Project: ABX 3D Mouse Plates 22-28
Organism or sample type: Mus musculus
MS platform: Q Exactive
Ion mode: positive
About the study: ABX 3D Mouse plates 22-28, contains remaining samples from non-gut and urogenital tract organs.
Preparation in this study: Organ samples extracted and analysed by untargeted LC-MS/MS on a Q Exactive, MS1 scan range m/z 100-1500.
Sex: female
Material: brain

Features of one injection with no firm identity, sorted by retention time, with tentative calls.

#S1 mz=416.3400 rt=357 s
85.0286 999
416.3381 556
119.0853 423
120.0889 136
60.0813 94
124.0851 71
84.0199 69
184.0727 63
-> Small ions: 119.0853 C9H11+, 85.0286 C4H5O2+, 60.0813 C3H10N+.

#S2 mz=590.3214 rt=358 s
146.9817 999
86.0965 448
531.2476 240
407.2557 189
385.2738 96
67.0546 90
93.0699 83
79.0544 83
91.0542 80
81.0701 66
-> A weak lead: LPC 22:6, C30H50NO7P, [M+Na]+. Confidence 0.60.
Fragment ions: 67.0546 C5H7+; 79.0544 C6H7+; 81.0701 C6H9+; 86.0965 C5H12N+; 91.0542 C7H7+; 93.0699 C7H9+; 146.9817 C2H5NaO4P+; 385.2738 C25H37O3+; 531.2476 C27H41NaO7P+ (C3H9N lost)

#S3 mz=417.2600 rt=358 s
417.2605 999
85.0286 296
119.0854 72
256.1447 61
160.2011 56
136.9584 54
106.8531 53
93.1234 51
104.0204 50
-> Ion C23H38NaO5+, likely [M+Na]+ of C23H38O5; structure open. This scan alone may not settle the call. Confidence 0.74.
Possible structures for C23H38O5 [M+Na]+ (probability): Gemeprost, CCCCC(C)(C)C(O)C=CC1C(O)CC(=O)C1CCCCC=CC(=O)OC: 17%; something else: 83%
Fragment ions: 85.0286 C4H5O2+; 119.0854 C9H11+; 417.2605 C23H38NaO5+ (precursor)

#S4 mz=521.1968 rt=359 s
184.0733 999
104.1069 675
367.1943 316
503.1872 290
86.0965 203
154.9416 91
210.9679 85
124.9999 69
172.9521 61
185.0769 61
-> Precursor loses H2O to 503.1872. Small ions: 104.1069 C5H14NO+, 86.0965 C5H12N+.

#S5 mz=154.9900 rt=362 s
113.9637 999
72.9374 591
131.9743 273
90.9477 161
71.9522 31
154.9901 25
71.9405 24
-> Reads as inorganic or metal-containing ion. Confidence 0.80.

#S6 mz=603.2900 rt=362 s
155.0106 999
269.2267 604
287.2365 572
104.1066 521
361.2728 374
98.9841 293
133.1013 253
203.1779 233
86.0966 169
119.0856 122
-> Small ions: 133.1013 C10H13+, 119.0856 C9H11+, 104.1066 C5H14NO+, 86.0966 C5H12N+.

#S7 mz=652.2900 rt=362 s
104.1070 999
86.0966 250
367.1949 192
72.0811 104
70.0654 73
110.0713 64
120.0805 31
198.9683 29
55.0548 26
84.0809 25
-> Small ions: 110.0713 C5H8N3+, 104.1070 C5H14NO+, 86.0966 C5H12N+, 72.0811 C4H10N+, 70.0654 C4H8N+.

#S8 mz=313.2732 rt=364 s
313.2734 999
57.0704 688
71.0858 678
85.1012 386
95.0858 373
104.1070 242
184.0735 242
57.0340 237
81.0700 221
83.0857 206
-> Small ions: 104.1070 C5H14NO+, 95.0858 C7H11+, 85.1012 C6H13+, 83.0857 C6H11+, 81.0700 C6H9+, 71.0858 C5H11+, 57.0704 C4H9+, 57.0340 C3H5O+.

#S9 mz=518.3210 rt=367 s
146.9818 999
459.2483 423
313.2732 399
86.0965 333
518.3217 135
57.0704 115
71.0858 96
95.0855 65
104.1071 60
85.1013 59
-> Likely the lipid LPC 16:0 (C24H50NO7P, [M+Na]+). Confidence 0.73.
Fragment ions: 57.0704 C4H9+; 71.0858 C5H11+; 85.1013 C6H13+; 86.0965 C5H12N+; 95.0855 C7H11+; 104.1071 C5H14NO+; 146.9818 C2H5NaO4P+; 313.2732 C19H37O3+; 459.2483 C21H41NaO7P+ (C3H9N lost); 518.3217 C24H50NNaO7P+ (precursor)

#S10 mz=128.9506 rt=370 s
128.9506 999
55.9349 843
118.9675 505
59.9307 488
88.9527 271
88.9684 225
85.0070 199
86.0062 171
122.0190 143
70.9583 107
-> Reads as inorganic or metal-containing ion. Confidence 0.80.

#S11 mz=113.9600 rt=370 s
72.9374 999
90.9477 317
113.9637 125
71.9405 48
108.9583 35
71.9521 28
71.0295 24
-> Reads as inorganic or metal-containing ion. Confidence 0.80.

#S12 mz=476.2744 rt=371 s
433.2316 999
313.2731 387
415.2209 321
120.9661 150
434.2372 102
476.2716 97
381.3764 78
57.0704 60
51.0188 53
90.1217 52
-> A weak lead: LPE 16:0, C21H44NO7P, [M+Na]+. Confidence 0.60.
Fragment ions: 57.0704 C4H9+; 313.2731 C19H37O3+ (C2H7NNaO4P lost); 415.2209 C19H37NaO6P+ (C2H7NO lost); 433.2316 C19H39NaO7P+ (C2H5N lost); 476.2716 C21H44NNaO7P+ (precursor)

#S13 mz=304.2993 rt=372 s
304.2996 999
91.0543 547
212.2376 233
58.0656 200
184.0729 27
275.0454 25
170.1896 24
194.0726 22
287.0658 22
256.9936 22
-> [M]+ of C21H38N; probably Benzododecinium, CCCCCCCCCCCC[N+](C)(C)Cc1ccccc1 or a near isomer. Class: Benzene and substituted derivatives. Confidence 0.75.
Possible structures for C21H38N [M]+ (probability): Benzododecinium, CCCCCCCCCCCC[N+](C)(C)Cc1ccccc1: 75%; something else: 25%
Fragment ions: 58.0656 C3H8N+; 91.0543 C7H7+; 170.1896 C11H24N+ (C10H14 lost); 212.2376 C14H30N+ (C7H8 lost); 304.2996 C21H38N+ (precursor)

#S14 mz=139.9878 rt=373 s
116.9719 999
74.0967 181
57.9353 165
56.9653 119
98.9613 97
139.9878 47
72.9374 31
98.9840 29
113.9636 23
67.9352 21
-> Reads as inorganic or metal-containing ion. Confidence 0.80.

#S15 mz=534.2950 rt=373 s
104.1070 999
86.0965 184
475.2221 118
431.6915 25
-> Likely the lipid LPC 16:0 (C24H50NO7P, [M+K]+). Confidence 0.82.
Fragment ions: 86.0965 C5H12N+; 104.1070 C5H14NO+; 475.2221 C21H41KO7P+ (C3H9N lost)

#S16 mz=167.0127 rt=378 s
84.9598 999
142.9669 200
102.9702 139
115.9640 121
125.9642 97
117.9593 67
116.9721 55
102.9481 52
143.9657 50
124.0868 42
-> Reads as inorganic or metal-containing ion. Confidence 0.80.

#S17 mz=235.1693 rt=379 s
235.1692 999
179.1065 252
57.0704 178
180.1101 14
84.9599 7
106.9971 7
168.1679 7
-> [M+H]+ of C15H22O2; best candidate, uncertain: 3,5-Ditert-butyl-4-hydroxybenzaldehyde, CC(C)(C)c1cc(C=O)cc(C(C)(C)C)c1O. Confidence 0.69.
Possible structures for C15H22O2 [M+H]+ (probability): 3,5-Ditert-butyl-4-hydroxybenzaldehyde, CC(C)(C)c1cc(C=O)cc(C(C)(C)C)c1O: 69%; 3,5-Di-tert-butylsalicylaldehyde, CC(C)(C)c1cc(C=O)c(O)c(C(C)(C)C)c1: 19%; 3,5-Di-tert-butylbenzoic acid, CC(C)(C)c1cc(C(=O)O)cc(C(C)(C)C)c1: 3%; something else: 9%
Fragment ions: 57.0704 C4H9+ (C11H14O2 lost); 179.1065 C11H15O2+ (C4H8 lost); 235.1692 C15H23O2+ (precursor)

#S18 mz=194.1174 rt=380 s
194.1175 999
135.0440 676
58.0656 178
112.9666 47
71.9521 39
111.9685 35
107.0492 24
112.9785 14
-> [M]+ of C11H16NO2; best candidate, uncertain: (4-carboxyphenyl)methyl-trimethylazanium, C[N+](C)(C)Cc1ccc(C(=O)O)cc1. Confidence 0.57.
Possible structures for C11H16NO2 [M]+ (probability): (4-carboxyphenyl)methyl-trimethylazanium, C[N+](C)(C)Cc1ccc(C(=O)O)cc1: 57%; (3-carboxyphenyl)methyl-trimethylazanium, C[N+](C)(C)Cc1cccc(C(=O)O)c1: 6%; something else: 37%
Fragment ions: 58.0656 C3H8N+ (C8H8O2 lost); 135.0440 C8H7O2+ (C3H9N lost); 194.1175 C11H16NO2+ (precursor)

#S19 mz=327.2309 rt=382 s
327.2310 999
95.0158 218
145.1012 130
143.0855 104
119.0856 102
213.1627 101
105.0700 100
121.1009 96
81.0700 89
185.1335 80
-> Tentative composition C22H31O2+. Confidence 0.81.
Possible structures for C22H30O2 [M+H]+ (probability): CC(=O)OCC=C(C)C=CC=C(C)C=CC1=C(C)C=CCC1(C)C: 4%; CCOC(=O)C=C(C)C=CC=C(C)C=CC1=C(C)CC=CC1(C)C: 4%; CC(=O)OCC=C(C)C=CC=C(C)C=CC1=C(C)CC=CC1(C)C: 3%; something else: 89%
Fragment ions: 81.0700 C6H9+; 105.0700 C8H9+; 119.0856 C9H11+; 121.1009 C9H13+; 143.0855 C11H11+ (C11H20O2 lost); 145.1012 C11H13+ (C11H18O2 lost); 327.2310 C22H31O2+ (precursor)

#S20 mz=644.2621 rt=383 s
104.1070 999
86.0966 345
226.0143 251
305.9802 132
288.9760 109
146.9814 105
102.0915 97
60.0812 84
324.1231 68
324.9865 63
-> Small ions: 104.1070 C5H14NO+, 102.0915 C5H12NO+, 86.0966 C5H12N+, 60.0812 C3H10N+.

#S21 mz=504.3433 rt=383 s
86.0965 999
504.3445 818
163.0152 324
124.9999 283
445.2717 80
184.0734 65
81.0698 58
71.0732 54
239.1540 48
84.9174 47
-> Tentative composition C26H51NO6P+. Class: Glycerophospholipids. Confidence 0.84.
Fragment ions: 81.0698 C6H9+; 86.0965 C5H12N+; 124.9999 C2H6O4P+; 163.0152 C5H8O4P+; 184.0734 C5H15NO4P+; 445.2717 C23H42O6P+ (C3H9N lost); 504.3445 C26H51NO6P+ (precursor)

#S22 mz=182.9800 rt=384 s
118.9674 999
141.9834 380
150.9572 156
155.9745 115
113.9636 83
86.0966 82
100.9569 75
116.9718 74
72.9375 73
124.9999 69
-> Reads as inorganic or metal-containing ion. Confidence 0.80.

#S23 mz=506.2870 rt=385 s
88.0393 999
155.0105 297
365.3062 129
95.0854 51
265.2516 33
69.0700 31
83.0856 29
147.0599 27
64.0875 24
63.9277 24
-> Tentative composition C24H45NO8P+. Another ion of the same compound would help confirm this. Confidence 0.78.
Fragment ions: 88.0393 C3H6NO2+; 95.0854 C7H11+; 155.0105 C3H8O5P+; 365.3062 C23H41O3+ (CH4NO5P lost)

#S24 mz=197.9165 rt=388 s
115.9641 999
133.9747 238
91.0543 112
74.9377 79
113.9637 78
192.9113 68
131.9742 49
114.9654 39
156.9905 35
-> Reads as inorganic or metal-containing ion. Confidence 0.80.

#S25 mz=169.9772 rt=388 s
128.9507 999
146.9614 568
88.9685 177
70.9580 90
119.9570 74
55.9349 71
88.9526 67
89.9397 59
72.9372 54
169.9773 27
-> Reads as inorganic or metal-containing ion. Confidence 0.80.

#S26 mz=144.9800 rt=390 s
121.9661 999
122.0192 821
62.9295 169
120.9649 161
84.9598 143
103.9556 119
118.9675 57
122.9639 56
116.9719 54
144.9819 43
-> Reads as inorganic or metal-containing ion. Confidence 0.80.

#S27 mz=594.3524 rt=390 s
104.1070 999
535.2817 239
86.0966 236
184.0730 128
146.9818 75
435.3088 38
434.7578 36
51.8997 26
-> A weak lead: LPC 22:4, C30H54NO7P, [M+Na]+. Confidence 0.62.
Fragment ions: 86.0966 C5H12N+; 104.1070 C5H14NO+; 146.9818 C2H5NaO4P+

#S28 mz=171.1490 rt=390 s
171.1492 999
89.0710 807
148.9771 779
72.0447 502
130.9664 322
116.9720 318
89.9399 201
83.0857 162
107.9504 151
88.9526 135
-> [M+H]+ of C9H18N2O; best candidate, uncertain: 3-Cyclohexyl-1,1-dimethylurea, CN(C)C(=O)NC1CCCCC1.

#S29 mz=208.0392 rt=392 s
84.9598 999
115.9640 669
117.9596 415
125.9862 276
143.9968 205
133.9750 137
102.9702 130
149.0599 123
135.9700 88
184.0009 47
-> Reads as inorganic or metal-containing ion. Confidence 0.80.

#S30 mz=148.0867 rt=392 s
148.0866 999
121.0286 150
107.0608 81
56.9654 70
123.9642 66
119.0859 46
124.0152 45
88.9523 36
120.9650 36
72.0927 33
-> Tentative composition C8H10N3+.

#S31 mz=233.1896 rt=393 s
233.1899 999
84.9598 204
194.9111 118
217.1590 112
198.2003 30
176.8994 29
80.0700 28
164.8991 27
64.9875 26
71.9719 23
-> Tentative composition C16H25O+. This scan alone may not settle the call.

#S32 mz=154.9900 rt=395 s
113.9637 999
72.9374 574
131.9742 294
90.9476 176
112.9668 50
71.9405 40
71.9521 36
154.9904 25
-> Reads as inorganic or metal-containing ion. Confidence 0.80.

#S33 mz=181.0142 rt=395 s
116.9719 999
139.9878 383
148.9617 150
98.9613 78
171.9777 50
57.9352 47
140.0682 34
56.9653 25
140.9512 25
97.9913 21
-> Reads as inorganic or metal-containing ion. Confidence 0.80.

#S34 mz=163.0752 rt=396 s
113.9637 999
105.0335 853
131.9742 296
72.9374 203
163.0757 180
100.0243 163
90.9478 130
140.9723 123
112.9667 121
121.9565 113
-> Composition C10H11O2+; not identified further. Much of the strong signal is not assigned to this ion.
